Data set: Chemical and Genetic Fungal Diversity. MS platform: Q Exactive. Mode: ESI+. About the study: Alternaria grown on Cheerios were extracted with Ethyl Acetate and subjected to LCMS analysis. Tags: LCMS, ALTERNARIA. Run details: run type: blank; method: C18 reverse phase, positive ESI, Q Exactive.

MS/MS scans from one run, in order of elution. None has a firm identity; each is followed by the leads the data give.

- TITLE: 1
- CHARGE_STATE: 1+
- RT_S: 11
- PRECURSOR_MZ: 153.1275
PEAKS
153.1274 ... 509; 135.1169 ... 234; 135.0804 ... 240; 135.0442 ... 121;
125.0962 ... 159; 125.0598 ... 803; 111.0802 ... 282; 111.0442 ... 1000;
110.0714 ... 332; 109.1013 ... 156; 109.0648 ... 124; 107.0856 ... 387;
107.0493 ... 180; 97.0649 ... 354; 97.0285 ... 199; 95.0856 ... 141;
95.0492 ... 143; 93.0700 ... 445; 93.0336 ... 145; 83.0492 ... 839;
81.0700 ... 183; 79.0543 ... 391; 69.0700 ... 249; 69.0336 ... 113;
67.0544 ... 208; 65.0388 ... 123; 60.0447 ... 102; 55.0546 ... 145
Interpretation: Ion formula C10H17O+; adduct and structure open. (p = 1.00).
Annotated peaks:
  55.0546 = C4H7+ loss of C6H10O
  65.0388 = C5H5+ loss of C5H12O
  67.0544 = C5H7+ loss of C5H10O
  69.0336 = C4H5O+ loss of C6H12
  69.0700 = C5H9+ loss of C5H8O
  79.0543 = C6H7+ loss of C4H10O
  81.0700 = C6H9+ loss of C4H8O
  83.0492 = C5H7O+ loss of C5H10
  93.0700 = C7H9+ loss of C3H8O
  95.0492 = C6H7O+ loss of C4H10
  95.0856 = C7H11+ loss of C3H6O
  97.0649 = C6H9O+ loss of C4H8
  107.0856 = C8H11+ loss of C2H6O
  109.0648 = C7H9O+ loss of C3H8
  109.1013 = C8H13+ loss of C2H4O
  111.0802 = C7H11O+ loss of C3H6
  125.0962 = C8H13O+ loss of C2H4
  135.1169 = C10H15+ loss of H2O
  153.1274 = precursor

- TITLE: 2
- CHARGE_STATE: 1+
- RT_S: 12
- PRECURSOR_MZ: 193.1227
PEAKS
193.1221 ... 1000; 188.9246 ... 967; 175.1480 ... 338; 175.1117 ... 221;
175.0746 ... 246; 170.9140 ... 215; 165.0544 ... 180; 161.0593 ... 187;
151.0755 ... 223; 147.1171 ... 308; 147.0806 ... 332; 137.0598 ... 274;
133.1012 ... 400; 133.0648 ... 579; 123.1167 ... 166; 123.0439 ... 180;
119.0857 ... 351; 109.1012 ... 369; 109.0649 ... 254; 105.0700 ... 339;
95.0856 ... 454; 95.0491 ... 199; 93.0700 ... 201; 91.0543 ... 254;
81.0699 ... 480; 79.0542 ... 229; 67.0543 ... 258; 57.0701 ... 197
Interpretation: Ion formula C12H17O2+; adduct and structure open. (p = 0.99).
Annotated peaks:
  57.0701 = C4H9+
  67.0543 = C5H7+
  79.0542 = C6H7+
  81.0699 = C6H9+
  91.0543 = C7H7+
  93.0700 = C7H9+
  95.0491 = C6H7O+ loss of C6H10O
  95.0856 = C7H11+ loss of C5H6O2
  105.0700 = C8H9+ loss of C4H8O2
  109.0649 = C7H9O+ loss of C5H8O
  109.1012 = C8H13+ loss of C4H4O2
  119.0857 = C9H11+ loss of C3H6O2
  123.0439 = C7H7O2+ loss of C5H10
  123.1167 = C9H15+ loss of C3H2O2
  133.0648 = C9H9O+ loss of C3H8O
  133.1012 = C10H13+ loss of C2H4O2
  137.0598 = C8H9O2+ loss of C4H8
  147.0806 = C10H11O+ loss of C2H6O
  147.1171 = C11H15+ loss of CH2O2
  151.0755 = C9H11O2+ loss of C3H6
  175.1117 = C12H15O+ loss of H2O
  193.1221 = precursor

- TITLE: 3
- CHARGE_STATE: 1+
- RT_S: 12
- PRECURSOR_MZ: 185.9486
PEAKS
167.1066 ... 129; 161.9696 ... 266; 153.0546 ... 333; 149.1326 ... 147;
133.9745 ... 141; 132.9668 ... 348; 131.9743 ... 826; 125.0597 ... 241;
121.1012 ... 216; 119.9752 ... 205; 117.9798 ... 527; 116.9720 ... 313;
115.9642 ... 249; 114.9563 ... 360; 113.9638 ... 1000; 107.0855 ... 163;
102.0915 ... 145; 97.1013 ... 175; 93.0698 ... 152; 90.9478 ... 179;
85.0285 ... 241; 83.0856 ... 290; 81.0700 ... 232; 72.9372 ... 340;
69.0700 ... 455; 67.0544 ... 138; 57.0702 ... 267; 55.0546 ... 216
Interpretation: No annotation.
